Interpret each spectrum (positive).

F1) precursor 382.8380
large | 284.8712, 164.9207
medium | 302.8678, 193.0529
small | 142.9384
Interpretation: Likely inorganic or metal-containing ion. RT 41 s.

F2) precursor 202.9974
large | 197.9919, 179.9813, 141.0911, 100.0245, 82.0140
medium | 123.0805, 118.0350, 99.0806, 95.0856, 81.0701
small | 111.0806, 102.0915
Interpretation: Probably not a sample metabolite as such: magnesium adduct ion, MgC4H7N2O4S+. RT 40 s.

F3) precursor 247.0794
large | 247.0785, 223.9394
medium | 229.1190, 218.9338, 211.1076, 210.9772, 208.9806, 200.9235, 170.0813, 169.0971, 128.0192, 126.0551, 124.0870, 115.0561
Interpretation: Ion formula probably C8H16NaO7+. This scan alone may not settle the call. RT 42 s.

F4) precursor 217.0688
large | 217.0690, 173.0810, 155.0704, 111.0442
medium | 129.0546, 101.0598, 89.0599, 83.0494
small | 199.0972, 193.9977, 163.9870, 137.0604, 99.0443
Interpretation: Ion formula probably C7H14NaO6+. This scan alone may not settle the call. RT 42 s.

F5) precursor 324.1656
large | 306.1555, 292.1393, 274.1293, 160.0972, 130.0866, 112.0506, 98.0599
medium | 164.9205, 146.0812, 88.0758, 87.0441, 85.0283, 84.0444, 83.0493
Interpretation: Ion formula probably C13H26NO8+. This scan alone may not settle the call. RT 42 s.
Assigned peaks: m/z 306.1555 C13H24NO7+ (H2O lost); m/z 292.1393 C12H22NO7+ (CH4O lost); m/z 274.1293 C12H20NO6+ (CH6O2 lost); m/z 160.0972 C7H14NO3+; m/z 146.0812 C6H12NO3+; m/z 130.0866 C6H12NO2+; m/z 98.0599 C5H8NO+; m/z 88.0758 C4H10NO+; m/z 87.0441 C4H7O2+; m/z 85.0283 C4H5O2+; m/z 84.0444 C4H6NO+; m/z 83.0493 C5H7O+

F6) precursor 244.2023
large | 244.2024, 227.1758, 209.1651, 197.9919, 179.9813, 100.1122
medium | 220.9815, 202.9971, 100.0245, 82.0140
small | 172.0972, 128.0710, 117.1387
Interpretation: Ion C12H26N3O2+, likely [M+H]+ of C12H25N3O2; structure open. RT 43 s.

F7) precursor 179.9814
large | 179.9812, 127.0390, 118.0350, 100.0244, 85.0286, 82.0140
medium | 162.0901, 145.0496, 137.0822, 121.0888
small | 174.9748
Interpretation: Losses from the precursor: SO3 to 100.0244. RT 40 s.

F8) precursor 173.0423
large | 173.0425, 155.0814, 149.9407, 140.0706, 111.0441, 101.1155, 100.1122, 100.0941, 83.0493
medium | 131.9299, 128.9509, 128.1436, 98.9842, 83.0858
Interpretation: Unassigned. RT 40 s.

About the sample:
Source given for the study: environmental samples
MS platform: Q Exactive
This injection: setting: coral reef; material: reef water dissolved organic matter
Study: Moorea2021 Diel PearlJam Recharge
Tags: Coral reefs, DOM
